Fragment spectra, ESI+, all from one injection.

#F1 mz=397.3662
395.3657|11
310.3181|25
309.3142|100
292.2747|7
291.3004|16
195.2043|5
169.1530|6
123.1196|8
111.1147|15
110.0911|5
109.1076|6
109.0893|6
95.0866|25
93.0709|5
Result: Ion formula probably C25H49O3+. Another ion of the same compound would help confirm this. Estimated probability 0.60. It comes off at 8.9 min.
Peak formulas, by exact mass: 93.0709: C7H9+ | 95.0866: C7H11+ | 309.3142: C21H41O+ (C4H8O2 lost)

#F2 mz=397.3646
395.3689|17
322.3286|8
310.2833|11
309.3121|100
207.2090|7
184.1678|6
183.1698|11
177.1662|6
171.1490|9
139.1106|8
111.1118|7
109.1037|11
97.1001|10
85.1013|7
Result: Fragments with one fitting formula: 97.1001 C7H13+, 85.1013 C6H13+. Tentative formulas, best first: C25H49O3+ (score 0.25, explains 34%). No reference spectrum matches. It comes off at 8.9 min.

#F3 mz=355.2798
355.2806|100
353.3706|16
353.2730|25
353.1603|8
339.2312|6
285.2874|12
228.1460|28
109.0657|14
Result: Ion formula probably C21H39O4+. This scan alone may not settle the call. It comes off at 8.8 min.

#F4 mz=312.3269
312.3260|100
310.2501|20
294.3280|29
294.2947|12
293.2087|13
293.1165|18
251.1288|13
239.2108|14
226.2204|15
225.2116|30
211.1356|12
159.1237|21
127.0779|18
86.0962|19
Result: Ion formula probably C20H42NO+. This scan alone may not settle the call. Much of the strong signal is not assigned to this ion. It comes off at 9.0 min.

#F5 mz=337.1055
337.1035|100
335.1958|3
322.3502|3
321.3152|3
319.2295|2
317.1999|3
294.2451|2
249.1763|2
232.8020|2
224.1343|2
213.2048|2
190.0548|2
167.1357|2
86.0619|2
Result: Ion formula probably C18H18NaO5+. Another ion of the same compound would help confirm this. It comes off at 8.9 min.

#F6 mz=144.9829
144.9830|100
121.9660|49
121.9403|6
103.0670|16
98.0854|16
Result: Ion formula probably C5H2N2NaS+. It comes off at 8.8 min.

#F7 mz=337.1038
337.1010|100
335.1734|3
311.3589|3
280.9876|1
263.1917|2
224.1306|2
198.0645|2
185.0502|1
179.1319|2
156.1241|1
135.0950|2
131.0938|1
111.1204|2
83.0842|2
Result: Ion formula C18H18NaO5+; adduct and structure open. Another ion of the same compound would help confirm this. It comes off at 9.0 min.

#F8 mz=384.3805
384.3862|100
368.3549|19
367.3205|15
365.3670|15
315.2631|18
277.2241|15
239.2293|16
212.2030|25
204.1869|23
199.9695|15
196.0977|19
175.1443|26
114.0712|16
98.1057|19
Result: Ion formula probably C24H50NO2+. This scan alone may not settle the call. It comes off at 9.0 min.

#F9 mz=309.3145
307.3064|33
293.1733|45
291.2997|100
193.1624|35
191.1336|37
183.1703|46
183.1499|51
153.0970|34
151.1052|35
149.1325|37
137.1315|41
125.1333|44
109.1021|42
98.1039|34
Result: Fragments with one fitting formula: 125.1333 C9H17+, 109.1021 C8H13+. Formula: undetermined. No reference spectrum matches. It comes off at 8.9 min.

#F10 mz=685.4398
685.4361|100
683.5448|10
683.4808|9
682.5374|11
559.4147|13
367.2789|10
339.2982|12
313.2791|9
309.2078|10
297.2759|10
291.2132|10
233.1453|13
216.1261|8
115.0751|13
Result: Ion formula probably C42H63NaO4P+. Another ion of the same compound would help confirm this. It comes off at 8.9 min.

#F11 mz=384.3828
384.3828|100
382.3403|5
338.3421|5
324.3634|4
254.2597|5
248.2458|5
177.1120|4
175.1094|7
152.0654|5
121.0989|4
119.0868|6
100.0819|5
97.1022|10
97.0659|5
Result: Ion formula probably C24H50NO2+. It comes off at 9.0 min.

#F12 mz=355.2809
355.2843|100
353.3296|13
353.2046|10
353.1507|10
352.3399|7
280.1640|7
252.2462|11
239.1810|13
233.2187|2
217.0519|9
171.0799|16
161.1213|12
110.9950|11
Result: Ion formula probably C21H39O4+. This scan alone may not settle the call. It comes off at 9.0 min.

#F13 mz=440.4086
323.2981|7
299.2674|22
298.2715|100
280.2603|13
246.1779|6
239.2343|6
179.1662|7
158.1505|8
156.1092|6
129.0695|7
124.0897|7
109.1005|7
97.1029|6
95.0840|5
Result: Ion formula probably C27H54NO3+. Estimated probability 0.66. It comes off at 8.9 min.
Peak formulas, by exact mass: 95.0840: C7H11+ | 97.1029: C7H13+ | 109.1005: C8H13+ | 129.0695: C10H9+ | 298.2715: C18H36NO2+ (C9H18O lost) | 323.2981: C21H39O2+ (C6H15NO lost)

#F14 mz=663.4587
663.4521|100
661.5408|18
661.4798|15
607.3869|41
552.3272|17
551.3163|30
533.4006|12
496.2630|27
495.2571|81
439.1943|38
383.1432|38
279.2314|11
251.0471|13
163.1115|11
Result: Ion formula C42H64O4P+; adduct and structure open. This scan alone may not settle the call. It comes off at 8.8 min.

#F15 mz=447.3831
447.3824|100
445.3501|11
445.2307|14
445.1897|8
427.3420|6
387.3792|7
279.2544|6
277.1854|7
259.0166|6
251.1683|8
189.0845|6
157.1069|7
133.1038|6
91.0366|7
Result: Ion formula probably C29H51O3+. This scan alone may not settle the call. It comes off at 8.9 min.

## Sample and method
Species: Homo sapiens
Mass spectrometer: maXis
Study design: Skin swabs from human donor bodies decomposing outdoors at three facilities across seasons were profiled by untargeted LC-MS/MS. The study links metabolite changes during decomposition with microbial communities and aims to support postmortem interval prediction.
This injection: treatment: decomposition of donor body outdoors; material: skin swab; extract: 80% methanol; method: reverse phase C18, positive ESI, maXis II; clinical group: deceased
Project: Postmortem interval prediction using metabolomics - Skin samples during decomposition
